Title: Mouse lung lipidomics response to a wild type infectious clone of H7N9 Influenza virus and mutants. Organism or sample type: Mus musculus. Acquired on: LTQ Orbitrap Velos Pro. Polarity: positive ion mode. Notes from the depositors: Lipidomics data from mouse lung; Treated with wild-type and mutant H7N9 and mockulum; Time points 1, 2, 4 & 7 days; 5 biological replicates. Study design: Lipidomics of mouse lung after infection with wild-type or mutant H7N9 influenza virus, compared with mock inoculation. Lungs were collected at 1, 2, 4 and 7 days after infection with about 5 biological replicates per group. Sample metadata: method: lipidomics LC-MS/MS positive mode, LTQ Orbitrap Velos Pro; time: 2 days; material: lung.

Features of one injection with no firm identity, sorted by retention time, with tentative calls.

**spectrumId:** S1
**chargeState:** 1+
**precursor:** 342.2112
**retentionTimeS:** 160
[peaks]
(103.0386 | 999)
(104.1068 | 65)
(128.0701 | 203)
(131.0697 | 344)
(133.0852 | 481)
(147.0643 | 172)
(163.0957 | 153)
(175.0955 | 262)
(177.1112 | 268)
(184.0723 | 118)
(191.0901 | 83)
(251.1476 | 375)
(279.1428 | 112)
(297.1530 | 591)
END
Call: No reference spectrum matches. Ranked ion formulas (unconfirmed): C14H32NO8+ (score 0.63, explains 92%). Assuming C14H32NO8+: fragments: 297.1530 C12H25O8+, 279.1428 C12H23O7+, 251.1476 C11H23O6+, 177.1112 C8H17O4+, 175.0955 C8H15O4+, 163.0957 C7H15O4+, 147.0643 C6H11O4+, 133.0852 C6H13O3+, 131.0697 C6H11O3+, 103.0386 C4H7O3+. Precursor loses C2H7N to 297.1530, C3H9NO2 to 251.1476.

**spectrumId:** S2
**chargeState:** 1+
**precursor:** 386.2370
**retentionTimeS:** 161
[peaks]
(103.0386 | 999) "C4H7O3+"
(103.0748 | 70) "C5H11O2+"
(126.0542 | 130)
(131.0696 | 170) "C6H11O3+"
(133.0854 | 788) "C6H13O3+"
(147.0645 | 204) "C6H11O4+"
(163.0960 | 65) "C7H15O4+"
(175.0955 | 154) "C8H15O4+"
(177.1113 | 185) "C8H17O4+"
(191.0905 | 59) "C8H15O5+"
(207.1218 | 92) "C9H19O5+"
(235.1171 | 107)
(295.1733 | 140) "C13H27O7+ (loss of C3H9NO2)"
(341.1791 | 295) "C14H29O9+ (loss of C2H7N)"
END
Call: Tentative composition C16H36NO9+.

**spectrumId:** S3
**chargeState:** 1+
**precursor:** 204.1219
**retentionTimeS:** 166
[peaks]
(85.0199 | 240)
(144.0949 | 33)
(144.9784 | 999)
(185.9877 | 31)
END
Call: Tentative composition C9H18NO4+. Some main peaks are unassigned, so the spectrum may be mixed.

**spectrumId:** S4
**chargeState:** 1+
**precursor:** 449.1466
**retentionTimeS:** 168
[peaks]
(147.1161 | 45) "C11H15+"
(155.0094 | 40) "C3H8O5P+"
(260.9909 | 236) "C5H11O8P2+"
(337.0221 | 540) "C11H15O8P2+"
(393.0846 | 999) "C15H23O8P2+ (loss of C4H8)"
(449.1482 | 385) "C19H31O8P2+ precursor"
END
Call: C19H31O8P2+; most likely C19H30O8P2 as [M+H]+. No structure assigned.
Candidates for C19H30O8P2 [M+H]+, with the chance of each: CC(C)(C)c1ccc(OP2(=O)OCC3(COP(=O)(O)OC3)CO2)c(C(C)(C)C)c1 0.51; other 0.49

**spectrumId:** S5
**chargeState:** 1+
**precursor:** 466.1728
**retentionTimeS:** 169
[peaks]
(112.9987 | 49) "CH6O4P+"
(135.0260 | 43)
(147.0209 | 58) "C5H8O3P+"
(147.1178 | 50)
(179.0461 | 163) "C6H12O4P+"
(213.0502 | 145)
(229.1076 | 44)
(259.0086 | 60)
(337.0222 | 922) "C11H15O8P2+"
(354.0045 | 62)
(393.0851 | 999) "C15H23O8P2+ (loss of C4H11N)"
(410.0671 | 58)
(410.1161 | 52)
(449.1464 | 55) "C19H31O8P2+ (loss of NH3)"
END
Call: Tentative composition C19H34NO8P2+. This ion alone may not settle the call.

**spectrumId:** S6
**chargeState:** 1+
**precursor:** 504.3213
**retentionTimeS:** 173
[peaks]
(319.1063 | 36)
(375.1707 | 999) "C21H28O4P+"
(431.2330 | 586) "C25H36O4P+ (loss of C4H11N)"
(487.2959 | 145) "C29H44O4P+ (loss of NH3)"
END
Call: Tentative composition C29H47NO4P+.
Candidates for C29H43O4P [M+NH4]+, with the chance of each: CC(C)(C)c1cc2c(c(C(C)(C)C)c1)OP(=O)(O)Oc1c(cc(C(C)(C)C)cc1C(C)(C)C)C2 0.29; other 0.71

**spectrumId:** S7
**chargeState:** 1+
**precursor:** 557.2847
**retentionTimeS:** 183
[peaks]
(269.2211 | 68)
(293.1877 | 108)
(311.2005 | 256) "C21H27O2+"
(367.3690 | 71)
(385.2732 | 999) "C25H37O3+"
(403.3022 | 178) "C22H43O6+"
(431.9873 | 84)
(465.2969 | 91)
(494.3935 | 109)
(511.5233 | 57)
(512.3346 | 89)
(521.2482 | 164)
(539.2934 | 934)
(540.3633 | 240)
END
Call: Probably LPG 22:6, C28H45O9P, as [M+H]+. A better scan would help confirm this.

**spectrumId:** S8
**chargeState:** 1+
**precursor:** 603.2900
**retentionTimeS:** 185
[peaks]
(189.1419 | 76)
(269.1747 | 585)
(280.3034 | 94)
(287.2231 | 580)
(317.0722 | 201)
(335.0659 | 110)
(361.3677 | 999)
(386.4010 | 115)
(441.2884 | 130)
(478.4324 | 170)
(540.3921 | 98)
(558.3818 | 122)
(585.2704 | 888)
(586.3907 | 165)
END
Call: Tentative composition C29H48O11P+. A better scan would help confirm this.

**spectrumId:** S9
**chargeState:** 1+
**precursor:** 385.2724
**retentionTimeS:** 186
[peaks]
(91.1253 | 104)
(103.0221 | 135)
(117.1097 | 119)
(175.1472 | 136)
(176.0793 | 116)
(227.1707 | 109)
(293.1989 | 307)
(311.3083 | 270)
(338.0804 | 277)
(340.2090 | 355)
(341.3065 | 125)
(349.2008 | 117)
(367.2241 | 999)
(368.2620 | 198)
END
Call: Tentative composition C25H37O3+. A better scan would help confirm this. Some main peaks are unassigned, so the spectrum may be mixed.

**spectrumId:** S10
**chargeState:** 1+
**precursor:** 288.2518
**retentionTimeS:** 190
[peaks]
(106.0859 | 999) "C4H12NO2+"
(227.1996 | 415) "C14H27O2+ (loss of C2H7NO)"
(270.2418 | 60) "C16H32NO2+ (loss of H2O)"
(288.2524 | 311) "C16H34NO3+ precursor"
END
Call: Likely Lauryl diethanolamide, CCCCCCCCCCCC(=O)N(CCO)CCO or a close isomer (C16H33NO3, [M+H]+). Class: Fatty Acyls.
Candidates for C16H33NO3 [M+H]+, with the chance of each: Lauryl diethanolamide, CCCCCCCCCCCC(=O)N(CCO)CCO 0.43; other 0.57

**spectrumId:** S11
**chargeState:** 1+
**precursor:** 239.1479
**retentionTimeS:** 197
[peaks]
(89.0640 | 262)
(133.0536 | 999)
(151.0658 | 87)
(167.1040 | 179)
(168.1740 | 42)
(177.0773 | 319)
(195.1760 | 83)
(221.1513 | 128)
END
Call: Ion formula C10H23O6+; adduct and structure open. A better scan would help confirm this. Some main peaks are unassigned, so the spectrum may be mixed.

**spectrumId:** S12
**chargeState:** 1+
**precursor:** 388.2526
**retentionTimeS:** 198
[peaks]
(133.0853 | 999) "C6H13O3+"
(138.0377 | 150)
(141.1374 | 55)
(168.8072 | 55)
(169.9851 | 100)
(177.1115 | 205) "C8H17O4+"
(240.9644 | 45)
(258.9771 | 77)
(263.0522 | 170)
(270.0258 | 166)
(316.2744 | 93)
(317.2779 | 80)
(343.2958 | 48)
(371.2255 | 117) "C16H35O9+ (loss of NH3)"
END
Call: [M+NH4]+ of C16H34O9; best candidate, uncertain: Octaethylene glycol, OCCOCCOCCOCCOCCOCCOCCOCCO.
Candidates for C16H34O9 [M+NH4]+, with the chance of each: Octaethylene glycol, OCCOCCOCCOCCOCCOCCOCCOCCO 0.70; other 0.30

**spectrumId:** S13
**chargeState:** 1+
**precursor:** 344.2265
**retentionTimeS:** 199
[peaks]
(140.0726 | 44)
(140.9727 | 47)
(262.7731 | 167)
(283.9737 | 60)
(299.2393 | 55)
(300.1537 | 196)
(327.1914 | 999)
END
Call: Ion formula C14H34NO8+; adduct and structure open. A better scan would help confirm this.

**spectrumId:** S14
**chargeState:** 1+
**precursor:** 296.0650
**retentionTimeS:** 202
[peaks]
(104.1066 | 999) "C5H14NO+"
(236.9915 | 701) "C5H11KO6P+ (loss of C3H9N)"
(296.0649 | 672) "C8H20KNO6P+ precursor"
END
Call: [M+K]+ of C8H20NO6P; best candidate, uncertain: Glycero-3-phosphocholine, C[N+](C)(C)CCOP(=O)([O-])OCC(O)CO. A better scan would help confirm this.
Candidates for C8H20NO6P [M+K]+, with the chance of each: Glycero-3-phosphocholine, C[N+](C)(C)CCOP(=O)([O-])OCC(O)CO 0.63; other 0.37

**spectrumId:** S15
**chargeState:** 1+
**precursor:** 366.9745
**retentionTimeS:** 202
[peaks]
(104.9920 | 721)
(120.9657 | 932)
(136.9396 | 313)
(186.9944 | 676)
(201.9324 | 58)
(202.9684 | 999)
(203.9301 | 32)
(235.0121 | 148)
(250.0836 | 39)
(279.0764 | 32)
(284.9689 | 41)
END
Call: Reads as salt cluster ion (C6H12O10PNa4+).

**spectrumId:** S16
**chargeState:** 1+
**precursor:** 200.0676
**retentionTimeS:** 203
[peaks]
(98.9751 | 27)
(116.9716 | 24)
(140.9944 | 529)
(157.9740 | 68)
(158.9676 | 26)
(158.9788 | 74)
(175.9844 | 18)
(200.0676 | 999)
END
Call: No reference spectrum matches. Ranked ion formulas (unconfirmed): C5H15NO5P+ (score 0.10, explains 28%). Precursor loses C3H9N to 140.9944.

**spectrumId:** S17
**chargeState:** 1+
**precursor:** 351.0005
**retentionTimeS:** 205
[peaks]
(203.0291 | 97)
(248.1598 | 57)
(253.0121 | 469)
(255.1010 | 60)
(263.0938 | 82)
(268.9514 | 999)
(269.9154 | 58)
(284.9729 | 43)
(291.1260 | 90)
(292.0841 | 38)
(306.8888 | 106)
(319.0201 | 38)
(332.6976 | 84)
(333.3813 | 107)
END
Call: Reads as salt cluster ion (C8H12O8Na5+). A better scan would help confirm this.

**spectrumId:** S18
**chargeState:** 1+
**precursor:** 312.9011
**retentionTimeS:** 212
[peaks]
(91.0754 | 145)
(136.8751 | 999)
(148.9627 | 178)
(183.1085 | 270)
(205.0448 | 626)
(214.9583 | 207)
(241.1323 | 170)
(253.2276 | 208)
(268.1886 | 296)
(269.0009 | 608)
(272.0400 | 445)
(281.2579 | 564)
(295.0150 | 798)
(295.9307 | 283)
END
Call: Likely inorganic or metal-containing ion. A better scan would help confirm this.

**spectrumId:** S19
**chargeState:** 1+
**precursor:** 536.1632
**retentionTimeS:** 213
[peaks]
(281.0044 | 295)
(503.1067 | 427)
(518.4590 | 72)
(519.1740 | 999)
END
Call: Likely siloxane background ion. A better scan would help confirm this.

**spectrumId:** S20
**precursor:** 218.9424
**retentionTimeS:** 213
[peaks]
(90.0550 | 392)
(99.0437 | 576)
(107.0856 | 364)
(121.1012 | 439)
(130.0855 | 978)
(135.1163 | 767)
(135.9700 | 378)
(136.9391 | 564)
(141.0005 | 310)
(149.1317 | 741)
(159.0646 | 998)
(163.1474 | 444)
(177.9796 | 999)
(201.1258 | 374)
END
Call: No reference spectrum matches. No formula scored well.

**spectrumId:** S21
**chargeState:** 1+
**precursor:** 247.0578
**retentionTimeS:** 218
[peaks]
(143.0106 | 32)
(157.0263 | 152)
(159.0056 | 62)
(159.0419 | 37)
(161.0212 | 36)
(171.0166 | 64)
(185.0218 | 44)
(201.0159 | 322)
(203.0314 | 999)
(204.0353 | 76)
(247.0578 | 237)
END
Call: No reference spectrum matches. Ranked ion formulas (unconfirmed): C7H12N4O4P+ (score 0.46, explains 87%). Precursor loses C2H6O to 201.0159.

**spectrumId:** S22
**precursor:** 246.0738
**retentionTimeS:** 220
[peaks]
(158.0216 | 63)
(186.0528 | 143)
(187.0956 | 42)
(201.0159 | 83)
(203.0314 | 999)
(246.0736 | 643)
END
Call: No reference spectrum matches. No formula scored well. Precursor loses C2H4O2 to 186.0528.

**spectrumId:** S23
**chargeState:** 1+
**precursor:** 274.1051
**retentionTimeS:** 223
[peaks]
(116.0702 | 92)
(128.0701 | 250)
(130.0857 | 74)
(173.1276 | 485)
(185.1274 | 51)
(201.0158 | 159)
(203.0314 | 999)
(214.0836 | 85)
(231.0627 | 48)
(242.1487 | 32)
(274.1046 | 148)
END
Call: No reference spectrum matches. No formula scored well. Low-mass fragments fit 116.0702 C5H10NO2+.

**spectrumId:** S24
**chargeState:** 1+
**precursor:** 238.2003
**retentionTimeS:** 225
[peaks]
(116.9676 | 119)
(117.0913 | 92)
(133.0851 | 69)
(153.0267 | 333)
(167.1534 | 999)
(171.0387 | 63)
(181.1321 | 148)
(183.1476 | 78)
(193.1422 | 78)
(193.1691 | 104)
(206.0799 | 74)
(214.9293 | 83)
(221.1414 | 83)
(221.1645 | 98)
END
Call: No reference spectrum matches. No formula scored well. Low-mass fragments fit 167.1534 C10H19N2+.

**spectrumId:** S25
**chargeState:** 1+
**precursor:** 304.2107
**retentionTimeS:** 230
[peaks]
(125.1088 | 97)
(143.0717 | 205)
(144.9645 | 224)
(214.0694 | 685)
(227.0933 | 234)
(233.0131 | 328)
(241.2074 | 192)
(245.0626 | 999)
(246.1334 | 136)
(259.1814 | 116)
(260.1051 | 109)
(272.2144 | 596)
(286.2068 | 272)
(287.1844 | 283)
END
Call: Ion formula C15H30NO5+; adduct and structure open. A better scan would help confirm this. Some main peaks are unassigned, so the spectrum may be mixed.

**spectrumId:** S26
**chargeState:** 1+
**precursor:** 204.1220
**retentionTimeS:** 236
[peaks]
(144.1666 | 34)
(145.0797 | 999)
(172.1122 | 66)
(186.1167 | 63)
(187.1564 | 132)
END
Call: Tentative composition C9H18NO4+. Some main peaks are unassigned, so the spectrum may be mixed.

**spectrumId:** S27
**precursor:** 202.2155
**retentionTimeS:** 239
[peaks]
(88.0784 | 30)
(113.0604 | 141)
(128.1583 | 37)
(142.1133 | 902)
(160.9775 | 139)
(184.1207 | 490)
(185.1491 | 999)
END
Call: Tentative composition C12H28NO+. Some main peaks are unassigned, so the spectrum may be mixed.

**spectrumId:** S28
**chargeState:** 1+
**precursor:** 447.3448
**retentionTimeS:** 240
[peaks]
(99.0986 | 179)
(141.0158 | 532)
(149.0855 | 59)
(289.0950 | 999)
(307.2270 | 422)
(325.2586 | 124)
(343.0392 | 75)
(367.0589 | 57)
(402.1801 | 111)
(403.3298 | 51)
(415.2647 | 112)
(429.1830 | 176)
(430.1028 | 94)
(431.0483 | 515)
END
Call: Tentative composition C28H47O4+. Some main peaks are unassigned, so the spectrum may be mixed.

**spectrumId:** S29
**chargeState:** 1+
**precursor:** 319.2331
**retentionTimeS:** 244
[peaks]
(116.0703 | 211) "C5H10NO2+"
(187.1434 | 999) "C9H19N2O2+"
(319.2327 | 225) "C14H31N4O4+ precursor"
END
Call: C14H31N4O4+; most likely C14H30N4O4 as [M+H]+. No structure assigned.
Candidates for C14H30N4O4 [M+H]+, with the chance of each: COC(=O)NCCCNCCCCNCCCNC(=O)OC (in silico) 0.20; other 0.80
